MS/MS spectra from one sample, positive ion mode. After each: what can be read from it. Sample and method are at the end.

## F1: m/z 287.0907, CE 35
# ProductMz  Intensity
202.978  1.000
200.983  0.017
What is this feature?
Best ion formula, uncertain: C16H15O5+. This scan alone may not settle the call. Some main peaks are unassigned, so the spectrum may be mixed. Elutes at 75.5 min.

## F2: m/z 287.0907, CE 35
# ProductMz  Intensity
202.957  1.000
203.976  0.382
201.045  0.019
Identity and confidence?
Best ion formula, uncertain: C16H15O5+. This scan alone may not settle the call. Some main peaks are unassigned, so the spectrum may be mixed. Elutes at 75.4 min.

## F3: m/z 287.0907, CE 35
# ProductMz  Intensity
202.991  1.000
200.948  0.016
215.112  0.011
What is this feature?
Best ion formula, uncertain: C16H15O5+. This scan alone may not settle the call. Some main peaks are unassigned, so the spectrum may be mixed. Elutes at 75.4 min.

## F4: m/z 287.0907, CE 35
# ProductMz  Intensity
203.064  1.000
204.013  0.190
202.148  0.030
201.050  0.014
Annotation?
Best ion formula, uncertain: C16H15O5+. This scan alone may not settle the call. Some main peaks are unassigned, so the spectrum may be mixed. Elutes at 75.4 min.

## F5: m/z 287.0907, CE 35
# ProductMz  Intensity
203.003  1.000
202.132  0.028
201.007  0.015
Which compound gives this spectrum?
Best ion formula, uncertain: C16H15O5+. This scan alone may not settle the call. Some main peaks are unassigned, so the spectrum may be mixed. Elutes at 75.5 min.

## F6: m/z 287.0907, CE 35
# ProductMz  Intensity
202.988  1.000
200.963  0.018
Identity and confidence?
Best ion formula, uncertain: C16H15O5+. This scan alone may not settle the call. Some main peaks are unassigned, so the spectrum may be mixed. Elutes at 75.4 min.

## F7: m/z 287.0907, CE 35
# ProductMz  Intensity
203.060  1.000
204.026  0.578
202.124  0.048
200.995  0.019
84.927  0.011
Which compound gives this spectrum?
Best ion formula, uncertain: C16H15O5+. This scan alone may not settle the call. Some main peaks are unassigned, so the spectrum may be mixed. Elutes at 75.5 min.

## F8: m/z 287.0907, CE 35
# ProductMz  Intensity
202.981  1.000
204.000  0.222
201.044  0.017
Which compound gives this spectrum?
Best ion formula, uncertain: C16H15O5+. This scan alone may not settle the call. Some main peaks are unassigned, so the spectrum may be mixed. Elutes at 75.5 min.

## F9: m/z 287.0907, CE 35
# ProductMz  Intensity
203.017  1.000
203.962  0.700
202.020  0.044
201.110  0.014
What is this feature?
Best ion formula, uncertain: C16H15O5+. This scan alone may not settle the call. Some main peaks are unassigned, so the spectrum may be mixed. Elutes at 75.3 min.

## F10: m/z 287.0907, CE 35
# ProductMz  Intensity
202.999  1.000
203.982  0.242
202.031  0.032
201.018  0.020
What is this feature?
Best ion formula, uncertain: C16H15O5+. This scan alone may not settle the call. Elutes at 75.3 min.

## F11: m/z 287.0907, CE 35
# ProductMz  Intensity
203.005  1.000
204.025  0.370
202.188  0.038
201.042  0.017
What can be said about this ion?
Best ion formula, uncertain: C16H15O5+. This scan alone may not settle the call. Some main peaks are unassigned, so the spectrum may be mixed. Elutes at 75.5 min.

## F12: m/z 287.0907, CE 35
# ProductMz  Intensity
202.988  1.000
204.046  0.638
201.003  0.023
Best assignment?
Best ion formula, uncertain: C16H15O5+. This scan alone may not settle the call. Some main peaks are unassigned, so the spectrum may be mixed. Elutes at 75.4 min.

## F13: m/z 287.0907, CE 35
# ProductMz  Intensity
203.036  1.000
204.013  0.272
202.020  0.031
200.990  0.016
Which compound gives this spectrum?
Best ion formula, uncertain: C16H15O5+. This scan alone may not settle the call. Some main peaks are unassigned, so the spectrum may be mixed. Elutes at 75.3 min.

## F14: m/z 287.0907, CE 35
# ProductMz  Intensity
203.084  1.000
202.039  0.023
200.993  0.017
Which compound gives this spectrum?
Best ion formula, uncertain: C16H15O5+. This scan alone may not settle the call. Elutes at 75.3 min.

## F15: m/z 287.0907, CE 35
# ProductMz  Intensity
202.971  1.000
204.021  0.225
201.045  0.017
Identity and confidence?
Best ion formula, uncertain: C16H15O5+. This scan alone may not settle the call. Some main peaks are unassigned, so the spectrum may be mixed. Elutes at 75.4 min.

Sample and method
Listed for the study as a whole: Petroselinum crispum, blank sample
Acquired on: LTQ-FT (Thermo Fisher Scientific)
Sample: tissue: shoot; treatment: cultivation shelf grown, 34S labeled; cultivar: Paramount; organism: Petroselinum crispum
Study: LC-MS analysis of parsley
